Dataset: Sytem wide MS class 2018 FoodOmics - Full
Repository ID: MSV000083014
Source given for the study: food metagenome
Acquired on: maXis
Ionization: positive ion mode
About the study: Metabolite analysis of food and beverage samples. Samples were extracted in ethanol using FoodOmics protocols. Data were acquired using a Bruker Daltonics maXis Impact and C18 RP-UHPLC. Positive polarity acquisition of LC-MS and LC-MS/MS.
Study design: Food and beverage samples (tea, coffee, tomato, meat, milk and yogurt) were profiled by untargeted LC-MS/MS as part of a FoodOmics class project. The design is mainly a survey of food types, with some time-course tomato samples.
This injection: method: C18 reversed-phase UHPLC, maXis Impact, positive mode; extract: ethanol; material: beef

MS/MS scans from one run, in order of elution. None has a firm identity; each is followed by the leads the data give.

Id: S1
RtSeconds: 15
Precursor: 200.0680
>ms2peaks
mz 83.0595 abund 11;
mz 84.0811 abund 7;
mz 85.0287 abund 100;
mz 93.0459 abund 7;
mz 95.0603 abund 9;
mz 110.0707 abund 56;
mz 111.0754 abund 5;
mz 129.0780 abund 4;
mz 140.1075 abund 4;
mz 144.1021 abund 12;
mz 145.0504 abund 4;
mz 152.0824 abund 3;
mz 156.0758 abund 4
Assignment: Ion C7H15KNO3+, likely [M+K]+ of C7H15NO3; structure open. Another ion of the same compound would help confirm this. Estimated probability 0.82.
Peaks: 144.1021 C7H14NO2+ (loss of HKO); 85.0287 C4H5O2+; 84.0811 C5H10N+

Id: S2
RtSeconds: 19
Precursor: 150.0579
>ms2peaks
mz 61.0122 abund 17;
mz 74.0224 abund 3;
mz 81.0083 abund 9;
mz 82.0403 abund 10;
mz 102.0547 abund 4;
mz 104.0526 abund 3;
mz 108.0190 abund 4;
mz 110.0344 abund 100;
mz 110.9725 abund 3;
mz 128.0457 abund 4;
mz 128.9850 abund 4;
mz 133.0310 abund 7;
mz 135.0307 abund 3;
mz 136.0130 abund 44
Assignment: Ion formula probably C5H12NO2S+. Some main peaks are unassigned, so the spectrum may be mixed.

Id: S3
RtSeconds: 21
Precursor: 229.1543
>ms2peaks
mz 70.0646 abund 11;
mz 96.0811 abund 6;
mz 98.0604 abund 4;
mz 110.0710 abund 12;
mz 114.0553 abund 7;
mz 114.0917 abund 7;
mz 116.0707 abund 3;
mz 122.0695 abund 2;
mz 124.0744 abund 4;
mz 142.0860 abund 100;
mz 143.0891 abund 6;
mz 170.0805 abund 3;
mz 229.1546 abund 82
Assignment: Tentatively Tmap, CC(C(=O)N1CCCC1C(=O)[O-])[N+](C)(C)C (C11H21N2O3, [M]+). Estimated probability 0.68.
Peaks: 229.1546 C11H21N2O3+ (precursor); 142.0860 C7H12NO2+ (loss of C4H9NO); 114.0917 C6H12NO+; 114.0553 C5H8NO2+; 96.0811 C6H10N+; 70.0646 C4H8N+
Ranked candidates: Tmap, CC(C(=O)N1CCCC1C(=O)[O-])[N+](C)(C)C as [M]+, p=0.68; C[N+](C)(C)CCC(=O)N1CCCC1C(=O)O as [M]+ (in silico), p=0.03; other, p=0.29

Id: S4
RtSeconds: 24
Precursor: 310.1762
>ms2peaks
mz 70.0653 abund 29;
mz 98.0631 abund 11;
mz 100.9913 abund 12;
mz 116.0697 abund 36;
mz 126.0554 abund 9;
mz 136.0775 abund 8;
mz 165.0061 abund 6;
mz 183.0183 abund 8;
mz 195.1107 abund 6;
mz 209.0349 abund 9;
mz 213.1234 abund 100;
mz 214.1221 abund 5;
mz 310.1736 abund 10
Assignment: [M+H]+ of C15H23N3O4; probably Pro-Pro-Pro, O=C(O)C1CCCN1C(=O)C1CCCN1C(=O)C1CCCN1 or a near isomer. Likely class: Polypeptides. Estimated probability 0.76.
Peaks: 310.1736 C15H24N3O4+ (precursor); 214.1221 C14H16NO+ (loss of CH8N2O3); 213.1234 C10H17N2O3+ (loss of C5H7NO); 126.0554 C6H8NO2+; 116.0697 C5H10NO2+; 70.0653 C4H8N+
Ranked candidates for C15H23N3O4 [M+H]+: Pro-Pro-Pro, O=C(O)C1CCCN1C(=O)C1CCCN1C(=O)C1CCCN1, p=0.76; other, p=0.24

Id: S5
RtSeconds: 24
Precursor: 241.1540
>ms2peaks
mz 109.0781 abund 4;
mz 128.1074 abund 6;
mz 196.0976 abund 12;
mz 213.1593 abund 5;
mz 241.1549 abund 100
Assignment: Ion formula probably C12H21N2O3+.

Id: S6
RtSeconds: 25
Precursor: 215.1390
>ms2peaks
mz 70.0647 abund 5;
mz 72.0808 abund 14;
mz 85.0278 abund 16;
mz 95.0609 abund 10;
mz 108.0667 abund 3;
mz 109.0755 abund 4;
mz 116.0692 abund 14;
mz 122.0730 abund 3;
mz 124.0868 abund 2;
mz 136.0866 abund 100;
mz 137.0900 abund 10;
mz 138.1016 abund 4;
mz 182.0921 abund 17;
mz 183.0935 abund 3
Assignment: Composition C10H19N2O3+; not identified further. A better scan would help confirm this. Some main peaks are unassigned, so the spectrum may be mixed.

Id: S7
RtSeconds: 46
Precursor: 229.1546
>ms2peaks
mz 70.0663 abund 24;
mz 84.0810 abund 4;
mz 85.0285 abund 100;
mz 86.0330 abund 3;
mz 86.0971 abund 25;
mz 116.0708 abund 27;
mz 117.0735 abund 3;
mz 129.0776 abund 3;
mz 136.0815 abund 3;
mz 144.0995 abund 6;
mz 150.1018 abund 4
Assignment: Composition C11H21N2O3+; not identified further. A better scan would help confirm this. Estimated probability 0.96.
Peaks: 116.0708 C5H10NO2+; 86.0971 C5H12N+; 85.0285 C4H5O2+

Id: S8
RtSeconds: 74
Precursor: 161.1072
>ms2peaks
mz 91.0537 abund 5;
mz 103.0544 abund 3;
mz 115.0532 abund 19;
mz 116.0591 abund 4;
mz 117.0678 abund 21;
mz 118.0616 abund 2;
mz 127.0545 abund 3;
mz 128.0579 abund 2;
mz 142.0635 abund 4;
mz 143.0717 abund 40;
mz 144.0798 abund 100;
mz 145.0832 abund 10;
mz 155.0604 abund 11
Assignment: [M+H]+ of C10H12N2, probably Tryptamine, NCCc1c[nH]c2ccccc12. Likely class: Indoles and derivatives. Estimated probability 0.83.
Peaks: 144.0798 C10H10N+ (loss of NH3); 143.0717 C10H9N+•; 115.0532 C9H7+ (loss of CH6N2); 91.0537 C7H7+ (loss of C3H6N2)
Ranked candidates for C10H12N2 [M+H]+: Tryptamine, NCCc1c[nH]c2ccccc12, p=0.83; other, p=0.17

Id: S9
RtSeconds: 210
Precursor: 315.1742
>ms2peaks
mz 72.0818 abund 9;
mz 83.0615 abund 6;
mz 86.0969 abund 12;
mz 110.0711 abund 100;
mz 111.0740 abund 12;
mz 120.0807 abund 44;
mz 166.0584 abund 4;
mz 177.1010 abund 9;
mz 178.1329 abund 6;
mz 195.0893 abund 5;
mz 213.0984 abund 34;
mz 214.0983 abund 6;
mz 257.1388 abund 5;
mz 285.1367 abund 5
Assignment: Fragments with one fitting formula: 120.0807 C8H10N+, 86.0969 C5H12N+. Commonly read as 120.0807 (phenylalanine immonium), though other structures fit.

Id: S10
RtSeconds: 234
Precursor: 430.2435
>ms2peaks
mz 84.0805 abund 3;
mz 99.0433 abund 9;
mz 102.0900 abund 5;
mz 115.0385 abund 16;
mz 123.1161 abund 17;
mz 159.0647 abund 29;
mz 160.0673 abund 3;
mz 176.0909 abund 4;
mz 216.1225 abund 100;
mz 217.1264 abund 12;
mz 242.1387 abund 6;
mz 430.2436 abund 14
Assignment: [M+H]+ of C21H35NO8, probably COC(=O)CCC(=O)OCCN1C(C)(C)CC(OC(=O)CCC(=O)OC)CC1(C)C. Likely class: Carboxylic acids and derivatives. Estimated probability 0.78.
Peaks: 430.2436 C21H36NO8+ (precursor); 242.1387 C12H20NO4+; 216.1225 C10H18NO4+; 176.0909 C7H14NO4+; 159.0647 C7H11O4+; 123.1161 C9H15+; 115.0385 C5H7O3+; 99.0433 C5H7O2+
Ranked candidates for C21H35NO8 [M+H]+: COC(=O)CCC(=O)OCCN1C(C)(C)CC(OC(=O)CCC(=O)OC)CC1(C)C, p=0.78; other, p=0.22

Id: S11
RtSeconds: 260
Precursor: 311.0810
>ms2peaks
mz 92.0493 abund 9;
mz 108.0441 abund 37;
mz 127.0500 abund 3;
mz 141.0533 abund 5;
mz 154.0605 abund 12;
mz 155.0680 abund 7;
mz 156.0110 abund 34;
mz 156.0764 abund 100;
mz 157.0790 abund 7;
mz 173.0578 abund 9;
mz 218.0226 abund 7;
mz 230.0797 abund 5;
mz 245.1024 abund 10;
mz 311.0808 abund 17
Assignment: [M+H]+ of C12H14N4O4S, probably Sulfadimethoxine, COc1cc(NS(=O)(=O)c2ccc(N)cc2)nc(OC)n1. Likely class: Benzene and substituted derivatives. Estimated probability 0.79.
Peaks: 311.0808 C12H15N4O4S+ (precursor); 245.1024 C12H13N4O2+ (loss of H2O2S); 218.0226 C6H8N3O4S+ (loss of C6H7N); 156.0764 C6H10N3O2+; 156.0110 C6H6NO2S+; 154.0605 C6H8N3O2+; 141.0533 C7H9O3+; 108.0441 C6H6NO+; 92.0493 C6H6N+
Ranked candidates for C12H14N4O4S [M+H]+: Sulfadimethoxine, COc1cc(NS(=O)(=O)c2ccc(N)cc2)nc(OC)n1, p=0.79; sulphamoprine, COc1cc(OC)nc(NS(=O)(=O)c2ccc(N)cc2)n1, p=0.09; Sulfadoxine, COc1ncnc(NS(=O)(=O)c2ccc(N)cc2)c1OC, p=0.05; other, p=0.07

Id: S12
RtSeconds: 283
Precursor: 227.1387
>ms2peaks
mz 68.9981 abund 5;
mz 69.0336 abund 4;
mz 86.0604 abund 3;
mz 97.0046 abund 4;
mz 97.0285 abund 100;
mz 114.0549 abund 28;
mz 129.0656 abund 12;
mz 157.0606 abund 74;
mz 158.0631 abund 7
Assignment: Tentatively pentobarbital, CCCC(C)C1(CC)C(=O)NC(=O)NC1=O (C11H18N2O3, [M+H]+). Likely class: Azolidines. Estimated probability 0.58.
Peaks: 157.0606 C6H9N2O3+ (loss of C5H10); 129.0656 C5H9N2O2+ (loss of C6H10O); 114.0549 C5H8NO2+; 97.0285 C5H5O2+; 69.0336 C4H5O+
Ranked candidates for C11H18N2O3 [M+H]+: pentobarbital, CCCC(C)C1(CC)C(=O)NC(=O)NC1=O, p=0.58; 5-ethyl-5-pentan-3-yl-1,3-diazinane-2,4,6-trione, CCC(CC)C1(CC)C(=O)NC(=O)NC1=O, p=0.06; Amobarbital, CCC1(CCC(C)C)C(=O)N=C(O)NC1=O, p=0.06; 5-ethyl-1-pentan-2-yl-1,3-diazinane-2,4,6-trione, CCCC(C)N1C(=O)NC(=O)C(CC)C1=O, p=0.05; other, p=0.25

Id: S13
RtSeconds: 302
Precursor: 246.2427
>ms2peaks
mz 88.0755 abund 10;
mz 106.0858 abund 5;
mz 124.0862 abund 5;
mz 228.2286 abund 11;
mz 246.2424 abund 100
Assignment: Composition C14H32NO2+; not identified further. A better scan would help confirm this.

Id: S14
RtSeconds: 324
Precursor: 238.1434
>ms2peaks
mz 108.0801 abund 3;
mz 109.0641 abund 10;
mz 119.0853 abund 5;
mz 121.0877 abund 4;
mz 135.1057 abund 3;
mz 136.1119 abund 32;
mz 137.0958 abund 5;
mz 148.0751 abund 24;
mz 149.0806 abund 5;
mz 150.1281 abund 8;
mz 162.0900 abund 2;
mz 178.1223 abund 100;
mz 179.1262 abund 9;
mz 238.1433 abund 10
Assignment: Ion C13H20NO3+, likely [M+H]+ of C13H19NO3; structure open. Estimated probability 0.86.
Peaks: 238.1433 C13H20NO3+ (precursor); 178.1223 C11H16NO+ (loss of C2H4O2); 150.1281 C10H16N+ (loss of C3H4O3); 148.0751 C9H10NO+ (loss of C4H10O2); 137.0958 C9H13O+; 136.1119 C9H14N+; 119.0853 C9H11+; 109.0641 C7H9O+

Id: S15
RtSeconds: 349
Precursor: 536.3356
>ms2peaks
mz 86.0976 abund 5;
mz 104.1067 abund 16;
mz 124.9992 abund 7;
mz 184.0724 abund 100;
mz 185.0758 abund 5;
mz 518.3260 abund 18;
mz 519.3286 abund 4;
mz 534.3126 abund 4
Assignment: Ion C26H51NO8P+, likely [M+H]+ of C26H50NO8P; structure open. Likely class: Glycerophospholipids. Estimated probability 0.79.
Peaks: 518.3260 C26H49NO7P+ (loss of H2O); 124.9992 C2H6O4P+; 104.1067 C5H14NO+

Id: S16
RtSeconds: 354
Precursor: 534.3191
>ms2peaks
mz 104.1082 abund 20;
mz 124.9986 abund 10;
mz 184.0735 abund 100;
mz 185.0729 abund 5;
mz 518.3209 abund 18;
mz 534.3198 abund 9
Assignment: Likely the lipid PC 18:2 (C26H48NO8P, [M+H]+). Estimated probability 0.88.
Peaks: 534.3198 C26H49NO8P+ (precursor); 124.9986 C2H6O4P+

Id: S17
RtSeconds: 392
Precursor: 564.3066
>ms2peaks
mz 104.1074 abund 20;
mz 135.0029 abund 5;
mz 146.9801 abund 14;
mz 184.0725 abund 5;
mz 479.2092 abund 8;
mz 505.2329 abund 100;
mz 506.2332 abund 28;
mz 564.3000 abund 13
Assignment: Likely the lipid LPC 20:5 (C28H48NO7P, [M+Na]+). Estimated probability 0.72.
Peaks: 564.3000 C28H48NNaO7P+ (precursor); 505.2329 C25H39NaO7P+ (loss of C3H9N); 104.1074 C5H14NO+

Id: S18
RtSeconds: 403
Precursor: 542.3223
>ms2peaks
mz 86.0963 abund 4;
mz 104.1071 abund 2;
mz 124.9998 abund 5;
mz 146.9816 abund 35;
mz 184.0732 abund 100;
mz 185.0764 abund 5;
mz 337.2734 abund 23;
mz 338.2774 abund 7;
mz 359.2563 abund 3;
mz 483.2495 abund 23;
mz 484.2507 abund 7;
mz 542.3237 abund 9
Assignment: Ion formula probably C26H50NNaO7P+. Likely class: Glycerophospholipids. Estimated probability 0.87.
Peaks: 542.3237 C26H50NNaO7P+ (precursor); 483.2495 C23H41NaO7P+ (loss of C3H9N); 337.2734 C21H37O3+; 146.9816 C2H5NaO4P+; 86.0963 C5H12N+

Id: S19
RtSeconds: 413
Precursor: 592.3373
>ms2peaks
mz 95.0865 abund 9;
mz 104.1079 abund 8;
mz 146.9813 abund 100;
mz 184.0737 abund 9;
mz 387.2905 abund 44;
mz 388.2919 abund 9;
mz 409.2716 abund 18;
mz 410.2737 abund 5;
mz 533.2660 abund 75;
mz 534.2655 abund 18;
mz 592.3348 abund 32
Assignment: Likely the lipid LPC 22:5 (C30H52NO7P, [M+Na]+). Estimated probability 0.84.
Peaks: 592.3348 C30H52NNaO7P+ (precursor); 146.9813 C2H5NaO4P+

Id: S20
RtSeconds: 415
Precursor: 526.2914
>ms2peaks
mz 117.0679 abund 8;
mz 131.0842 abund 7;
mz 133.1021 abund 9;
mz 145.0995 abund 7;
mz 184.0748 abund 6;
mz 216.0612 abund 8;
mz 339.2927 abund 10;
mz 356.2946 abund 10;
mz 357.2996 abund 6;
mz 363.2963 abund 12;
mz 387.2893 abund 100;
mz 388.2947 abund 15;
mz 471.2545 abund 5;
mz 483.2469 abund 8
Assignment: Likely the lipid LPE 20:3 (C25H46NO7P, [M+Na]+). Another ion of the same compound would help confirm this. Estimated probability 0.86.
Peaks: 483.2469 C23H41NaO7P+ (loss of C2H5N); 357.2996 C21H41O4+; 356.2946 C24H38NO+; 339.2927 C24H37N+•; 131.0842 C10H11+

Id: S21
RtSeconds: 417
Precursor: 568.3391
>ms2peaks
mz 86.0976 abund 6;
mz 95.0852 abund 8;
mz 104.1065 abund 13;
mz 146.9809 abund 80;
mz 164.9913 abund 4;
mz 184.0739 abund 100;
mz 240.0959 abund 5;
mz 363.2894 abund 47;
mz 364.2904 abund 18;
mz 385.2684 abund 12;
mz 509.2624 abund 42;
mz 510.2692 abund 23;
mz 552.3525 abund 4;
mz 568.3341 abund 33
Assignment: Ion formula probably C28H52NNaO7P+. Likely class: Glycerophospholipids. Estimated probability 0.74.
Peaks: 568.3341 C28H52NNaO7P+ (precursor); 510.2692 C25H44NaO7P+•; 509.2624 C25H43NaO7P+ (loss of C3H9N); 363.2894 C23H39O3+; 164.9913 C2H7NaO5P+; 146.9809 C2H5NaO4P+; 104.1065 C5H14NO+; 95.0852 C7H11+

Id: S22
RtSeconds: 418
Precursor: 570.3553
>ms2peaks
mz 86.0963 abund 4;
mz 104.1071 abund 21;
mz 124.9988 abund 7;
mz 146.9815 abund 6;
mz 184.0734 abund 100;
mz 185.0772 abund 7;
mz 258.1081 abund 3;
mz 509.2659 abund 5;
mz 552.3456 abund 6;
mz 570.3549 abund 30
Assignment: Likely the lipid LPC 22:5 (C30H52NO7P, [M+H]+). Estimated probability 0.89.
Peaks: 570.3549 C30H53NO7P+ (precursor); 552.3456 C30H51NO6P+ (loss of H2O); 124.9988 C2H6O4P+; 104.1071 C5H14NO+; 86.0963 C5H12N+

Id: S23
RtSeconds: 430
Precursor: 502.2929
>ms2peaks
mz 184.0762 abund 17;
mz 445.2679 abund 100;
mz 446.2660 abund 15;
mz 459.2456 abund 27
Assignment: A weak lead: LPE 18:1, C23H46NO7P, [M+Na]+. A better scan would help confirm this. Estimated probability 0.66.
Peaks: 459.2456 C21H41NaO7P+ (loss of C2H5N); 446.2660 C22H41NO6P+ (loss of CH5NaO)

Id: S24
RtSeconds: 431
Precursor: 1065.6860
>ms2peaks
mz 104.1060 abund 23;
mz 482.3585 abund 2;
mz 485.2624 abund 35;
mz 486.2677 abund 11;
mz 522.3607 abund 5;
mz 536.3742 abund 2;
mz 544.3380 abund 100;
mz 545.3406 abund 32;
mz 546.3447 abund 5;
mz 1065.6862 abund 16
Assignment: Composition C52H104N2NaO14P2+; not identified further. Some main peaks are unassigned, so the spectrum may be mixed.

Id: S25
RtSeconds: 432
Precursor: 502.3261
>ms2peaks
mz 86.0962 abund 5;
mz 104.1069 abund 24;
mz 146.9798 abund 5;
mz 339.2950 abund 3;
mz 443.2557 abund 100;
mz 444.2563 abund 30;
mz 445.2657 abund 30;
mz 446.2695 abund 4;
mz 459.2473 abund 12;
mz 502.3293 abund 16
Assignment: Composition C24H50NNaO6P+; not identified further. A better scan would help confirm this.

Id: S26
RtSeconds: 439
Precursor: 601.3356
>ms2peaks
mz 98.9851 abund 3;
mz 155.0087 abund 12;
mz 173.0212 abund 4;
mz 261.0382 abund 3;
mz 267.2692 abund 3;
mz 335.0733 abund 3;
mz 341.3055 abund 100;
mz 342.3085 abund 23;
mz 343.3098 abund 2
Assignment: Likely the lipid LPI 18:0 (C27H53O12P, [M+H]+). Estimated probability 0.78.
Peaks: 341.3055 C21H41O3+

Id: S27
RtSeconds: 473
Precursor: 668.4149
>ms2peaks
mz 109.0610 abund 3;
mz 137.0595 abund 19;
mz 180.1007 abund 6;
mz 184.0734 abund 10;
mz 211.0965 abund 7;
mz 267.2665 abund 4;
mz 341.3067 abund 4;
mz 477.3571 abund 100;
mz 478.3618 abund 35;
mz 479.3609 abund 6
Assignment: Formula candidates: C39H58NO8+, score 0.09.

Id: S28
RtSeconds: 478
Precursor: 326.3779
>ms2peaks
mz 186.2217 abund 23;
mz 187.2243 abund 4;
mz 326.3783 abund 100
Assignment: [M]+ of C22H48N: Didecyl-dimethylammonium, CCCCCCCCCC[N+](C)(C)CCCCCCCCCC, or an isomer much like it. Likely class: Organonitrogen compounds. Estimated probability 0.96.
Peaks: 326.3783 C22H48N+ (precursor); 186.2217 C12H28N+
Ranked candidates for C22H48N [M]+: Didecyl-dimethylammonium, CCCCCCCCCC[N+](C)(C)CCCCCCCCCC, p=0.96; other, p=0.04

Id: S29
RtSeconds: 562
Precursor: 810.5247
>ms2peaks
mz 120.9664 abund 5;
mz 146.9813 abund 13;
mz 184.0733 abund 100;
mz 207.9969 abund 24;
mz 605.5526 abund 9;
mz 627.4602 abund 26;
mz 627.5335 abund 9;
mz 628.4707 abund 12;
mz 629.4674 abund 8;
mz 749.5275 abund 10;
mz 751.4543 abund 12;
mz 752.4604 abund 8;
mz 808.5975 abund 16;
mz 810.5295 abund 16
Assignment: Likely the lipid PS 38:5 (C44H76NO10P, [M+H]+). Estimated probability 0.82.
Peaks: 810.5295 C44H77NO10P+ (precursor); 751.4543 C41H68O10P+ (loss of C3H9N); 627.5335 C41H71O4+
